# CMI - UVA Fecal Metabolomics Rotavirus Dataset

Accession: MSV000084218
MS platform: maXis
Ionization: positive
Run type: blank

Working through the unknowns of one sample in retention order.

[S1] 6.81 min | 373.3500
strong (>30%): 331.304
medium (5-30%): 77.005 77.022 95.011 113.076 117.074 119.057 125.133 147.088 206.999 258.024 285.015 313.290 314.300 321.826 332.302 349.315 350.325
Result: Precursor loses C3H6 to 331.304. Low-mass fragments fit 125.133 C9H17+. Formula: undetermined. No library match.

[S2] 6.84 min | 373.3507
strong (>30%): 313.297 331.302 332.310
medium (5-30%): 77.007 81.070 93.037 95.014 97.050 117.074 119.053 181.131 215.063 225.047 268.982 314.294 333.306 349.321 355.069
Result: Precursor loses C3H6 to 331.302. Low-mass fragments fit 97.050 C3H5N4+, 81.070 C6H9+. Formula: undetermined. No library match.

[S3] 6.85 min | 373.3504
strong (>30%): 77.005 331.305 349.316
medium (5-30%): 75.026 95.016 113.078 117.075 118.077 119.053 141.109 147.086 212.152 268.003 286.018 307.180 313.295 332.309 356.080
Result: Precursor loses C3H6 to 331.305. Formula: undetermined. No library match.

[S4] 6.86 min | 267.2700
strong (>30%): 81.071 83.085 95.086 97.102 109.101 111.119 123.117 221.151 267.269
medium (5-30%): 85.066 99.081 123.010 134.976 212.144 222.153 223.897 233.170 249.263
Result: Ion formula C18H35O+; adduct and structure open. Estimated probability 1.00.
Annotated peaks: 81.071: C6H9+ (C12H26O lost) | 83.085: C6H11+ (C12H24O lost) | 95.086: C7H11+ (C11H24O lost) | 97.102: C7H13+ (C11H22O lost) | 99.081: C6H11O+ (C12H24 lost) | 109.101: C8H13+ (C10H22O lost) | 123.117: C9H15+ (C9H20O lost) | 267.269: C18H35O+ (precursor)

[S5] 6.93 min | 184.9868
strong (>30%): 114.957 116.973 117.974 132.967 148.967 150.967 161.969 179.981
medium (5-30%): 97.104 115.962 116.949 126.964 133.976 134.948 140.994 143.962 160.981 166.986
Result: Likely inorganic or metal-containing ion. Estimated probability 0.80.

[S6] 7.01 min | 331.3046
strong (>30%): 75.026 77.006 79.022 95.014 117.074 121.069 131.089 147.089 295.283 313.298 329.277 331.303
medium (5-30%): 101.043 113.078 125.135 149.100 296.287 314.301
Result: Precursor loses 2 H2O to 295.283. Formula: undetermined. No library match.

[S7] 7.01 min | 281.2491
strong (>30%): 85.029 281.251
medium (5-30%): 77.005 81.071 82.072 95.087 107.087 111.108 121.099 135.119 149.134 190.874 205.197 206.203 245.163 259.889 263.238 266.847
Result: Precursor loses H2O to 263.238. Ranked ion formulas (unconfirmed): C18H33O2+ 0.64. The first would be C18H32O2 as [M+H]+. If C18H33O2+: fragments: 263.238 C18H31O+, 205.197 C15H25+, 149.134 C11H17+, 107.087 C8H11+, 85.029 C4H5O2+. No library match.

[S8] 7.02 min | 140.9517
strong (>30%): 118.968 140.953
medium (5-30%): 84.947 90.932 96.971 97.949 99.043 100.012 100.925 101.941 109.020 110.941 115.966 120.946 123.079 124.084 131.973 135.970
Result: Likely inorganic or metal-containing ion. Estimated probability 0.65.

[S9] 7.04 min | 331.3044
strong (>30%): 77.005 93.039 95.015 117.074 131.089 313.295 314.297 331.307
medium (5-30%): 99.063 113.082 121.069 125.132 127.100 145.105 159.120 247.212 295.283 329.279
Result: Precursor loses 2 H2O to 295.283. Low-mass fragments fit 125.132 C9H17+, 113.082 C4H9N4+. Formula: undetermined. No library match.

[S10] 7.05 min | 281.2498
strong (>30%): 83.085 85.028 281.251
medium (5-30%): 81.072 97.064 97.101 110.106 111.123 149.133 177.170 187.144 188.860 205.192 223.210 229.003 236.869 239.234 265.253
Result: Formula: undetermined. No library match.

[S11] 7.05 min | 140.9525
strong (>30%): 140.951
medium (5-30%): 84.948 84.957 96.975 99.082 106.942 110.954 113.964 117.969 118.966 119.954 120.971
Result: Likely inorganic or metal-containing ion. Estimated probability 0.65.

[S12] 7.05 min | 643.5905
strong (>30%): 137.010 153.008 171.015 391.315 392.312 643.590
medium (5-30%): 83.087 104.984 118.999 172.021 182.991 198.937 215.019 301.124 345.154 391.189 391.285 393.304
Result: Low-mass fragments fit 83.087 C6H11+. Formula: undetermined. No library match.

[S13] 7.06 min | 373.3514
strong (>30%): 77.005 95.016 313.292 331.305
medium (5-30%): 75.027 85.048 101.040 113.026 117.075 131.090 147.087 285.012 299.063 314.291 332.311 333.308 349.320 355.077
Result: Precursor loses C3H6 to 331.305. Low-mass fragments fit 101.040 C8H5+. Formula: undetermined. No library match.

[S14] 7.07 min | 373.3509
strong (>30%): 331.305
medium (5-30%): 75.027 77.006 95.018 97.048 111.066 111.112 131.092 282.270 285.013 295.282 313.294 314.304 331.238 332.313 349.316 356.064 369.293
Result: Best ion formula, uncertain: C23H49OS+. Much of the strong signal is not assigned to this ion.

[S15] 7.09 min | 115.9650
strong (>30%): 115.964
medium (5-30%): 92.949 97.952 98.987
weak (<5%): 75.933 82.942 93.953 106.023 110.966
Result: Likely inorganic or metal-containing ion. Estimated probability 0.65.

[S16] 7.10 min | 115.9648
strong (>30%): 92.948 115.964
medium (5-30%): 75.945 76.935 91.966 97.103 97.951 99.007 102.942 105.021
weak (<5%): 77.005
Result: Likely inorganic or metal-containing ion. A better scan would help confirm this. Estimated probability 0.76.

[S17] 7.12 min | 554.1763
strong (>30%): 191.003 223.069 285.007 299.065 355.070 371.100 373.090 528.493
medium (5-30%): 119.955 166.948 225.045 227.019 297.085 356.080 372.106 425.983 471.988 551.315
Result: Likely siloxane background ion. A better scan would help confirm this. Estimated probability 0.93.

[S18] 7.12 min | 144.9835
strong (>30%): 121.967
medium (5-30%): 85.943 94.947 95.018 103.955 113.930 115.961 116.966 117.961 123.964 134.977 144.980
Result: Best ion formula, uncertain: C5H2N2NaS+. Much of the strong signal is not assigned to this ion.

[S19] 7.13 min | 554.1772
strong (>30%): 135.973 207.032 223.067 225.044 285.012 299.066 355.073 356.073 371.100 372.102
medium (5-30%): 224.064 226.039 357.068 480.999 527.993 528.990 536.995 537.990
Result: Likely siloxane background ion. A better scan would help confirm this. Estimated probability 0.93.

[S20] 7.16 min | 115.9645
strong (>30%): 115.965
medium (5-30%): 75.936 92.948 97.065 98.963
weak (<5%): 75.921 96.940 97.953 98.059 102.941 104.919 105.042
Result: Likely inorganic or metal-containing ion. Estimated probability 0.65.

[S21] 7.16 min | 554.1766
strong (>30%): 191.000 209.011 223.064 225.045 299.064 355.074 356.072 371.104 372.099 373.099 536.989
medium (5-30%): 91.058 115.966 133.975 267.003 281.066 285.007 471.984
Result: Likely siloxane background ion. A better scan would help confirm this. Estimated probability 0.93.

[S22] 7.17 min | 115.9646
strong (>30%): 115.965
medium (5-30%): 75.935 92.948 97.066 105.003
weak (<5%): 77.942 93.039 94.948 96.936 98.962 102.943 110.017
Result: Likely inorganic or metal-containing ion. Estimated probability 0.65.

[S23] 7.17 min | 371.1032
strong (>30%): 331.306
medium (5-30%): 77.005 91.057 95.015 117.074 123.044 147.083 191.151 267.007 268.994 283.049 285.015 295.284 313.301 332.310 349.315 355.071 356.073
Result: Likely siloxane background ion. A better scan would help confirm this. Estimated probability 0.91.

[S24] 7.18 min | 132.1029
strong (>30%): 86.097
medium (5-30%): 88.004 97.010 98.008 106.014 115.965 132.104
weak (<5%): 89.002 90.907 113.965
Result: C6H14NO2+; most likely C6H13NO2 as [M+H]+. No structure assigned. Class: Carboxylic acids and derivatives. A better scan would help confirm this. Estimated probability 0.88.
Annotated peaks: 86.097: C5H12N+ (CH2O2 lost)
Structure candidates for C6H13NO2 [M+H]+, most likely first: Leucine, CC(C)CC(N)C(=O)O: 11% | Isoleucine, CCC(C)C(N)C(=O)O: 5% | Norleucine, CCCCC(N)C(=O)O: 3% | not listed: 81%

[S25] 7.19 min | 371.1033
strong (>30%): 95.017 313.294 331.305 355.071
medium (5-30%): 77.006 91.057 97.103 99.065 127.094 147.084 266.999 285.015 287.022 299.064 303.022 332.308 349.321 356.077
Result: Likely siloxane background ion. A better scan would help confirm this. Estimated probability 0.90.
